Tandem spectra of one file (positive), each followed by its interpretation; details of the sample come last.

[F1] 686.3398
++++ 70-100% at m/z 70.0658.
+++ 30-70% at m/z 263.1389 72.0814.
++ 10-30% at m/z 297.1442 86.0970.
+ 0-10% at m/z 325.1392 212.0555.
Tentative composition C34H48N5O10+. Class: Carboxylic acids and derivatives. Elutes at 4.1 min.
Peak formulas, by exact mass: 263.1389 C14H19N2O3+; 212.0555 C9H10NO5+; 86.0970 C5H12N+; 72.0814 C4H10N+; 70.0658 C4H8N+

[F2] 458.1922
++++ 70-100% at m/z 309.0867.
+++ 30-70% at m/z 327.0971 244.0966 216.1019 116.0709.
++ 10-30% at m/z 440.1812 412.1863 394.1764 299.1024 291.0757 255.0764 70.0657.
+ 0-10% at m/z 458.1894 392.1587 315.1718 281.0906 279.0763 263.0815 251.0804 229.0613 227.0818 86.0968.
Ion C23H28N3O7+, likely [M+H]+ of C23H27N3O7; structure open. Elutes at 4.1 min.
Peak formulas, by exact mass: 458.1894 C23H28N3O7+ precursor; 440.1812 C23H26N3O6+ (loss of H2O); 412.1863 C22H26N3O5+ (loss of CH2O2); 394.1764 C22H24N3O4+ (loss of CH2O2 + H2O); 315.1718 C18H23N2O3+ (loss of C5H5NO4); 299.1024 C16H15N2O4+ (loss of C7H13NO3); 279.0763 C16H11N2O3+ (loss of C7H17NO4); 263.0815 C16H11N2O2+ (loss of C7H17NO5); 255.0764 C14H11N2O3+; 244.0966 C14H14NO3+; 229.0613 C12H9N2O3+; 227.0818 C13H11N2O2+; 216.1019 C13H14NO2+; 116.0709 C5H10NO2+; 86.0968 C5H12N+; 70.0657 C4H8N+

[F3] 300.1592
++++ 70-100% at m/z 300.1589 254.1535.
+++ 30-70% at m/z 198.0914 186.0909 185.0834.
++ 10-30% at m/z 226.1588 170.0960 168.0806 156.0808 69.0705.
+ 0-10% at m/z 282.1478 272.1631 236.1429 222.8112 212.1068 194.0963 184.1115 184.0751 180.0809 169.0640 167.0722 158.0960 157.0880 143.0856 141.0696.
Ion C18H22NO3+, likely [M+H]+ of C18H21NO3; structure open. Class: Carboxylic acids and derivatives. Elutes at 4.1 min.
Peak formulas, by exact mass: 300.1589 C18H22NO3+ precursor; 226.1588 C16H20N+ (loss of C2H2O3); 212.1068 C14H14NO+ (loss of C4H8O2); 198.0914 C13H12NO+ (loss of C5H10O2); 194.0963 C14H12N+ (loss of C4H10O3); 186.0909 C12H12NO+ (loss of C6H10O2); 185.0834 C12H11NO+•; 184.1115 C13H14N+ (loss of C5H8O3); 184.0751 C12H10NO+ (loss of C6H12O2); 180.0809 C13H10N+ (loss of C5H12O3); 170.0960 C12H12N+ (loss of C6H10O3); 168.0806 C12H10N+ (loss of C6H12O3); 158.0960 C11H12N+ (loss of C7H10O3); 156.0808 C11H10N+ (loss of C7H12O3); 143.0856 C11H11+ (loss of C7H11NO3); 141.0696 C11H9+ (loss of C7H13NO3); 69.0705 C5H9+

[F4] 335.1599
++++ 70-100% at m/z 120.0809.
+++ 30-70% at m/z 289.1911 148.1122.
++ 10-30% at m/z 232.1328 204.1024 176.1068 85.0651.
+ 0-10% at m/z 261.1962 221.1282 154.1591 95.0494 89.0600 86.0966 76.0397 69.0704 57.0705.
Ion C17H23N2O5+, likely [M+H]+ of C17H22N2O5; structure open. Elutes at 4.2 min.
Peak formulas, by exact mass: 221.1282 C12H17N2O2+ (loss of C5H6O3); 204.1024 C12H14NO2+ (loss of C5H9NO3); 176.1068 C11H14NO+ (loss of C6H9NO4); 148.1122 C10H14N+ (loss of C7H9NO5); 120.0809 C8H10N+; 95.0494 C6H7O+; 86.0966 C5H12N+; 85.0651 C5H9O+; 76.0397 C2H6NO2+; 69.0704 C5H9+; 57.0705 C4H9+

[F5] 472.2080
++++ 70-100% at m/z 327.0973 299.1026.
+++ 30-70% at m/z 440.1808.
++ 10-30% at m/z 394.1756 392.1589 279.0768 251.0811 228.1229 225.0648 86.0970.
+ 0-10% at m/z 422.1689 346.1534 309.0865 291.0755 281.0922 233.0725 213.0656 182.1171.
Ion C24H30N3O7+, likely [M+H]+ of C24H29N3O7; structure open. Elutes at 4.2 min.
Peak formulas, by exact mass: 394.1756 C19H26N2O7+•; 392.1589 C19H24N2O7+•; 327.0973 C17H15N2O5+ (loss of C7H15NO2); 299.1026 C16H15N2O4+ (loss of C8H15NO3); 281.0922 C16H13N2O3+ (loss of C8H17NO4); 279.0768 C16H11N2O3+ (loss of C8H19NO4); 251.0811 C15H11N2O2+; 228.1229 C11H18NO4+; 213.0656 C12H9N2O2+; 182.1171 C10H16NO2+; 86.0970 C5H12N+

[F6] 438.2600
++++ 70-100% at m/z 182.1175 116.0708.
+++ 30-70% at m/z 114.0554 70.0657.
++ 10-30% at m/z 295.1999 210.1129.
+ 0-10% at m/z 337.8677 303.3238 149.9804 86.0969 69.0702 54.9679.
Ion C22H36N3O6+, likely [M+H]+ of C22H35N3O6; structure open. Elutes at 4.2 min.
Peak formulas, by exact mass: 210.1129 C11H16NO3+; 182.1175 C10H16NO2+; 116.0708 C5H10NO2+; 114.0554 C5H8NO2+; 86.0969 C5H12N+; 70.0657 C4H8N+; 69.0702 C5H9+

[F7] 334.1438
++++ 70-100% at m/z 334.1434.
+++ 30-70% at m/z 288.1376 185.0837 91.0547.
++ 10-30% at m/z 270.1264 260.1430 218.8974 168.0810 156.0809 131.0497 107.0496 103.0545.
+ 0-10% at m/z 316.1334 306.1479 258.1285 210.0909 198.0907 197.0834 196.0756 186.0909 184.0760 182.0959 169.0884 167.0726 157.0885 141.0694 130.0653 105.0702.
Ion C21H20NO3+, likely [M+H]+ of C21H19NO3; structure open. Elutes at 4.2 min.
Peak formulas, by exact mass: 334.1434 C21H20NO3+ precursor; 316.1334 C21H18NO2+ (loss of H2O); 270.1264 C17H18O3+•; 258.1285 C19H16N+ (loss of C2H4O3); 210.0909 C14H12NO+ (loss of C7H8O2); 197.0834 C13H11NO+•; 196.0756 C13H10NO+ (loss of C8H10O2); 186.0909 C12H12NO+ (loss of C9H8O2); 185.0837 C12H11NO+•; 184.0760 C12H10NO+ (loss of C9H10O2); 169.0884 C12H11N+•; 168.0810 C12H10N+ (loss of C9H10O3); 156.0809 C11H10N+ (loss of C10H10O3); 141.0694 C11H9+ (loss of C10H11NO3); 131.0497 C9H7O+; 130.0653 C9H8N+; 107.0496 C7H7O+; 105.0702 C8H9+; 103.0545 C8H7+; 91.0547 C7H7+

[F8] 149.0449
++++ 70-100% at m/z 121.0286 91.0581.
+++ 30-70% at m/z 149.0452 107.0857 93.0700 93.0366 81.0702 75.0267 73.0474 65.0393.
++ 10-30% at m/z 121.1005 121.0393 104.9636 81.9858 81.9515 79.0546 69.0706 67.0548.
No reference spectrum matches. Formula: undetermined. Small ions: 79.0546 C6H7+. Elutes at 4.3 min.

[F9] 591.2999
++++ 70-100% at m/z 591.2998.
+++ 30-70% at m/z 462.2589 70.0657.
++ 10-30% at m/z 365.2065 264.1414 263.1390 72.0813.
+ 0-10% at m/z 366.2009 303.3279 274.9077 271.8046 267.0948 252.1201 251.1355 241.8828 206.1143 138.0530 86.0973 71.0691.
Ion C27H44N4NaO9+, likely [M+Na]+ of C27H44N4O9; structure open. This ion alone may not settle the call. Elutes at 4.3 min.
Peak formulas, by exact mass: 591.2998 C27H44N4NaO9+ precursor; 462.2589 C22H37N3NaO6+ (loss of C5H7NO3); 366.2009 C16H29N3NaO5+; 365.2065 C17H30N2NaO5+; 263.1390 C14H19N2O3+; 252.1201 C8H18N3O6+; 251.1355 C8H19N4O5+; 206.1143 C7H16N3O4+; 138.0530 C5H9NNaO2+; 86.0973 C5H12N+; 72.0813 C4H10N+; 70.0657 C4H8N+

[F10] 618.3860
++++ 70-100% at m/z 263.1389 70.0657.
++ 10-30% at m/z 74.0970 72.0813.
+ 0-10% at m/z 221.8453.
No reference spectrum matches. Formula: undetermined. Small ions: 74.0970 C4H12N+, 72.0813 C4H10N+, 70.0657 C4H8N+. Elutes at 4.3 min.

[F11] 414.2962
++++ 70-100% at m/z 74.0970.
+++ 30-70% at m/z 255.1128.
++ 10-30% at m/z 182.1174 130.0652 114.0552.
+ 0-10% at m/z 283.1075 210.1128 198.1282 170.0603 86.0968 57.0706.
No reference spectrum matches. Formula: undetermined. Small ions: 130.0652 C9H8N+, 114.0552 C5H8NO2+, 86.0968 C5H12N+, 74.0970 C4H12N+. Elutes at 4.3 min.

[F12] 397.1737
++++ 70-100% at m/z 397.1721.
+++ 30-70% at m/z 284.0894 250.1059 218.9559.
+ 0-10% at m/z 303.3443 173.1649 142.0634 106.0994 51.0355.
Ion C20H26N2NaO5+, likely [M+Na]+ of C20H26N2O5; structure open. Class: Carboxylic acids and derivatives. Elutes at 4.4 min.
Peak formulas, by exact mass: 397.1721 C20H26N2NaO5+ precursor; 284.0894 C14H15NNaO4+ (loss of C6H11NO); 250.1059 C11H17NNaO4+ (loss of C9H9NO); 173.1649 C9H21N2O+; 142.0634 C8H9NNa+

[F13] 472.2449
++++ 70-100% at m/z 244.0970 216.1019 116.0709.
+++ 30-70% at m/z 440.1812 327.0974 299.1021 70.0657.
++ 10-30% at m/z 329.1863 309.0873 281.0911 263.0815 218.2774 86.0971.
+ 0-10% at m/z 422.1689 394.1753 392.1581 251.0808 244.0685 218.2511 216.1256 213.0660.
Tentative composition C25H34N3O6+. Elutes at 4.4 min.
Peak formulas, by exact mass: 329.1863 C19H25N2O3+ (loss of C6H9NO3); 327.0974 C17H15N2O5+ (loss of C8H19NO); 281.0911 C13H15NO6+•; 244.0970 C14H14NO3+; 216.1019 C13H14NO2+; 213.0660 C12H9N2O2+; 116.0709 C5H10NO2+; 86.0971 C5H12N+; 70.0657 C4H8N+

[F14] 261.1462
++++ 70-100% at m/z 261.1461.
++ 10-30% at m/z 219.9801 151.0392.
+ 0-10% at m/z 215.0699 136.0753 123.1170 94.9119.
Tentative composition C14H22NaO3+. This ion alone may not settle the call. Elutes at 4.4 min.

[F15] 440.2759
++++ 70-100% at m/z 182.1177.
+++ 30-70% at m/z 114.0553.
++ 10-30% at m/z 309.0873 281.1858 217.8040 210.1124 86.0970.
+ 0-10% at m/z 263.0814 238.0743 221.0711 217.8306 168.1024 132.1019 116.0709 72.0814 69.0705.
Tentative composition C20H43NO7P+. A better scan would help confirm this. Elutes at 4.5 min.
Peak formulas, by exact mass: 210.1124 C11H16NO3+; 182.1177 C10H16NO2+; 168.1024 C9H14NO2+; 132.1019 C6H14NO2+; 116.0709 C5H10NO2+; 114.0553 C5H8NO2+; 86.0970 C5H12N+; 72.0814 C4H10N+; 69.0705 C5H9+

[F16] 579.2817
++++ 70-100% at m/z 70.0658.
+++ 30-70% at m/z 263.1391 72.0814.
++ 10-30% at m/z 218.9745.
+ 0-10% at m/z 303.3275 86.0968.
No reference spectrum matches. Formula: undetermined. Small ions: 72.0814 C4H10N+, 70.0658 C4H8N+. Elutes at 4.5 min.

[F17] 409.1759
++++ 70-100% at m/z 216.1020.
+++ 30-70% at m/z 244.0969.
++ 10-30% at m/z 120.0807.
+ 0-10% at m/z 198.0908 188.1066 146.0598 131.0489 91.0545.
Ion C23H25N2O5+, likely [M+H]+ of C23H24N2O5; structure open. Class: Carboxylic acids and derivatives. Elutes at 4.5 min.
Peak formulas, by exact mass: 244.0969 C14H14NO3+ (loss of C9H11NO2); 216.1020 C13H14NO2+ (loss of C10H11NO3); 188.1066 C12H14NO+; 146.0598 C9H8NO+; 131.0489 C9H7O+; 120.0807 C8H10N+; 91.0545 C7H7+

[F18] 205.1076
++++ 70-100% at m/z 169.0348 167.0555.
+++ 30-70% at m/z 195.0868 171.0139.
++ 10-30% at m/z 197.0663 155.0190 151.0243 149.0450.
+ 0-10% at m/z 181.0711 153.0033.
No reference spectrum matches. Formula: undetermined. Precursor loses C4H8 to 149.0450. Small ions: 149.0450 C5H9O5+. Elutes at 4.5 min.

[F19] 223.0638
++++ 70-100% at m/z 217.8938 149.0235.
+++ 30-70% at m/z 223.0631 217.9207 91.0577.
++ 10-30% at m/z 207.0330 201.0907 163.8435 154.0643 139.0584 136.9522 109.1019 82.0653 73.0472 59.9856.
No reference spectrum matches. Formula: undetermined. Small ions: 82.0653 C5H8N+. Elutes at 4.6 min.

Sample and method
Listed for the study as a whole: Botrytis cinerea, Bacillus subtilis
Acquired on: Q Exactive HF
Preparation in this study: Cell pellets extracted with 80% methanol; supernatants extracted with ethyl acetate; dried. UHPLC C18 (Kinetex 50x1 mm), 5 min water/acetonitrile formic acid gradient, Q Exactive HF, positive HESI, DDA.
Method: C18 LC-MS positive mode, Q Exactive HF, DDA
Title: Botrytis-Bacillus - Interaction
Tags: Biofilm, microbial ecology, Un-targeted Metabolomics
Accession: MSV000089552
